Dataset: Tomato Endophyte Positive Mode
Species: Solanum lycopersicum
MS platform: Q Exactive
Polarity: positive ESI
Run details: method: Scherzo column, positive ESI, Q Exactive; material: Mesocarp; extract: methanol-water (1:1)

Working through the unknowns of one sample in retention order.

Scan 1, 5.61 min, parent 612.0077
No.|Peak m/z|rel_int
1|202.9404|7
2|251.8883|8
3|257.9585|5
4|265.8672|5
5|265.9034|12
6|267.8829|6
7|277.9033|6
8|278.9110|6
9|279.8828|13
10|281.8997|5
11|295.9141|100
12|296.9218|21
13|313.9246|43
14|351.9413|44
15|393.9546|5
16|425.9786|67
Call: Likely inorganic or metal-containing ion. Estimated probability 0.80.

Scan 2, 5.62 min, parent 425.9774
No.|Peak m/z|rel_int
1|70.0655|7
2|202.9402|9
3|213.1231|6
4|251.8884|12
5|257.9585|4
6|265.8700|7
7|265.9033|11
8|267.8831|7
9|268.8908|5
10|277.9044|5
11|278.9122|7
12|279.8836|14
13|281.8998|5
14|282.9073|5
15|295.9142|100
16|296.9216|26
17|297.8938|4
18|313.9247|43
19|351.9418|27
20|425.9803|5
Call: Likely inorganic or metal-containing ion. Estimated probability 0.80.

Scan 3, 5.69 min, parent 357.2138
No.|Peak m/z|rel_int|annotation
1|70.0655|94|C4H8N+
2|84.0811|4|C5H10N+
3|115.0867|10|C5H11N2O+
4|129.1024|9|C6H13N2O+
5|169.1334|4|C9H17N2O+
6|183.0748|6|
7|215.1395|100|C10H19N2O3+
Call: Tentatively CC(N)C(=O)NC(C)C(=O)N1CCCC1C(=O)NC(C(=O)O)C(C)C or a related isomer (C16H28N4O5, [M+H]+). Class: Polypeptides. Estimated probability 0.68.
Chance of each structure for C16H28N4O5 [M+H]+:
- CC(N)C(=O)NC(C)C(=O)N1CCCC1C(=O)NC(C(=O)O)C(C)C: 68%
- something else: 32%

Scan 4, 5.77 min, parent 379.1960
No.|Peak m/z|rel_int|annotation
1|138.0533|6|C5H9NNaO2+
2|183.0745|33|C6H12N2NaO3+
3|280.1266|72|C11H19N3NaO4+
4|379.1960|100|precursor
Call: Tentative composition C16H28N4NaO5+. Estimated probability 0.82.

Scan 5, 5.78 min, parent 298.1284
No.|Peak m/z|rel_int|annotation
1|87.0316|12|
2|91.0544|13|C7H7+
3|103.0543|6|C8H7+
4|105.0699|8|C8H9+
5|120.0810|41|C8H10N+
6|130.0652|10|C9H8N+
7|131.0490|4|C9H7O+
8|131.0578|17|
9|132.0810|24|C9H10N+
10|136.0620|11|
11|144.0806|15|C10H10N+
12|152.0570|100|
13|153.0409|8|
14|156.0810|12|C11H10N+
15|162.0914|8|C10H12NO+
16|166.0728|52|
17|166.0865|8|C9H12NO2+
18|167.0567|6|
19|198.0914|11|C13H12NO+
20|216.1032|13|C13H14NO2+
21|234.1129|76|C13H16NO3+
22|252.1233|11|C13H18NO4+
23|262.1076|40|C14H16NO4+
24|280.1179|80|C14H18NO5+
Call: C14H20NO6+; most likely C14H19NO6 as [M+H]+. No structure assigned. Class: Carboxylic acids and derivatives. Estimated probability 0.96.
Chance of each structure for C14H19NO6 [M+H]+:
- O=C(O)C(Cc1ccccc1)NCC1(O)OCC(O)C1O: 30%
- O=C(O)C(Cc1ccccc1)NCC(=O)C(O)C(O)CO: 12%
- something else: 58%

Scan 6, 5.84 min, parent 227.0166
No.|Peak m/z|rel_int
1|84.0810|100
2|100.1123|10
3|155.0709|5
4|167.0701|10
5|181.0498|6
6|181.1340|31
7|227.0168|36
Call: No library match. No confident formula.

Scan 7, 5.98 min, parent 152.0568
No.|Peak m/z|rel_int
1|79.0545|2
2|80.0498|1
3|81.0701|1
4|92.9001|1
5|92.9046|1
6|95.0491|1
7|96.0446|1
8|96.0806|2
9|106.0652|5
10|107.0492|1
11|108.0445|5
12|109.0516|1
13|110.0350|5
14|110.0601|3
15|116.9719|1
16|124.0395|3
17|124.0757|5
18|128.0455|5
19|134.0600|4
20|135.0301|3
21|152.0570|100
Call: Ion formula C5H6N5O+; adduct and structure open.

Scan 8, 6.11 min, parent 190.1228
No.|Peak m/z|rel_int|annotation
1|72.0811|15|C4H10N+
2|81.0338|3|C5H5O+
3|84.0812|10|C5H10N+
4|85.0649|10|C5H9O+
5|86.0605|6|C4H8NO+
6|88.0758|11|C4H10NO+
7|91.0544|62|C7H7+
8|102.0915|10|C5H12NO+
9|105.0702|3|C8H9+
10|107.9062|4|
11|112.0761|3|C6H10NO+
12|113.9641|3|
13|114.0552|3|
14|120.0809|23|C8H10N+
15|133.0520|3|
16|134.0600|4|C8H8NO+
17|136.0757|7|C8H10NO+
18|143.9273|14|
19|144.0808|4|C10H10N+
20|144.1021|21|
21|148.0756|8|C9H10NO+
22|162.0914|9|C10H12NO+
23|166.9435|16|
24|172.0749|3|
25|172.0969|21|
26|175.0626|3|
27|184.9565|4|
28|190.1231|100|precursor
Call: Tentative composition C12H16NO+. Estimated probability 0.78.

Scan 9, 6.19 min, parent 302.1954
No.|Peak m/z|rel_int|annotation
1|72.0812|6|C4H10N+
2|81.0701|10|C6H9+
3|84.0811|8|C5H10N+
4|86.0966|10|C5H12N+
5|102.0915|100|C5H12NO+
6|123.1169|26|C9H15+
7|128.1070|4|C7H14NO+
8|185.1653|5|
9|302.1958|55|precursor
Call: [M+H]+ of C15H27NO5; best candidate, uncertain: CC1(C)CC(OC(=O)CCC(=O)O)CC(C)(C)N1CCO. Estimated probability 0.64.
Chance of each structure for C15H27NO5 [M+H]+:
- CC1(C)CC(OC(=O)CCC(=O)O)CC(C)(C)N1CCO: 64%
- CC1(C)CC(O)CC(C)(C)N1CCOC(=O)CCC(=O)O: 5%
- CCON1C(C)(C)CC(OC(=O)CCC(=O)O)CC1(C)C: 4%
- CC(O)N1C(C)(C)CC(OC(=O)CCC(=O)O)CC1(C)C: 3%
- something else: 24%

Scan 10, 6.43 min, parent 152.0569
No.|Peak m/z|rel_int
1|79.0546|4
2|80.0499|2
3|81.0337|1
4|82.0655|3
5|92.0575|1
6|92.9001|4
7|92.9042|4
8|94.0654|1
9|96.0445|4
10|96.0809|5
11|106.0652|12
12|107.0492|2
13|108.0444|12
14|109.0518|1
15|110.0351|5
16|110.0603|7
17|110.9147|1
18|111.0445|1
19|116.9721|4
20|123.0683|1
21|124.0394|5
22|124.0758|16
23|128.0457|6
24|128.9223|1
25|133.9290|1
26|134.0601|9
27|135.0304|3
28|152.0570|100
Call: Ion formula C5H6N5O+; adduct and structure open.

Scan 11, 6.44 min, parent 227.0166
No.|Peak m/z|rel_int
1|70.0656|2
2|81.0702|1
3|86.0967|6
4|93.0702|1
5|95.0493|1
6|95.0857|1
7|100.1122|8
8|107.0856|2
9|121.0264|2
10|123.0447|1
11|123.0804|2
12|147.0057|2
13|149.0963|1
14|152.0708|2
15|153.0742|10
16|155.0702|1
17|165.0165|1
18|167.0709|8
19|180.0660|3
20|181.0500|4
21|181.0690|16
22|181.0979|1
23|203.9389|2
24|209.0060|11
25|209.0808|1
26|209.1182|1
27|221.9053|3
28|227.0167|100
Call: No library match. No confident formula. Neutral losses: H2O to 209.0060.

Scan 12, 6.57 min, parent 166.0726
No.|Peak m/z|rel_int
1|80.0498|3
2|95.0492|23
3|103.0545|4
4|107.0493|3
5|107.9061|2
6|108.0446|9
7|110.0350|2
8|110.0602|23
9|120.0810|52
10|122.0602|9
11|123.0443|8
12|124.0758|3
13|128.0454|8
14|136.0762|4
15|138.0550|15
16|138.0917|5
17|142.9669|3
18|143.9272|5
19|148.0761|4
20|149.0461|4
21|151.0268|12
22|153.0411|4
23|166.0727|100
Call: C6H8N5O+; most likely C6H7N5O as [M+H]+. No structure assigned.

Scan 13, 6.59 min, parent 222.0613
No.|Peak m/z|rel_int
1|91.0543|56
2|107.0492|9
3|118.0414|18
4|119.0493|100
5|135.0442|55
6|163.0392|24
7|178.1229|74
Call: Tentative composition C7H12NO7+. This ion alone may not settle the call. Some main peaks are unassigned, so the spectrum may be mixed.

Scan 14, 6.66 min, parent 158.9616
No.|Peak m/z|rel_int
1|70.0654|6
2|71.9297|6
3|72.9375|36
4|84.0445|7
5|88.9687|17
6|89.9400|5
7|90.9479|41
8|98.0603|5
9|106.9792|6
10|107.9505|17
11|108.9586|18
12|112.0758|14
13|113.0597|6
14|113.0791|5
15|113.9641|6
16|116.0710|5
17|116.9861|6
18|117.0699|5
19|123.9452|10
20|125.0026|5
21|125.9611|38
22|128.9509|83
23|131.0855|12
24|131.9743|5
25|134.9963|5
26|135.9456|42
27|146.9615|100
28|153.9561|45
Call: Likely inorganic or metal-containing ion. Estimated probability 0.80.

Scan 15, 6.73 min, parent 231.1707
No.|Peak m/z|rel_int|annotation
1|72.0811|100|C4H10N+
2|86.0966|6|C5H12N+
3|132.1021|5|C6H14NO2+
4|161.0124|12|
5|231.1709|4|precursor
Call: Tentative composition C11H23N2O3+. This ion alone may not settle the call. Estimated probability 0.67.
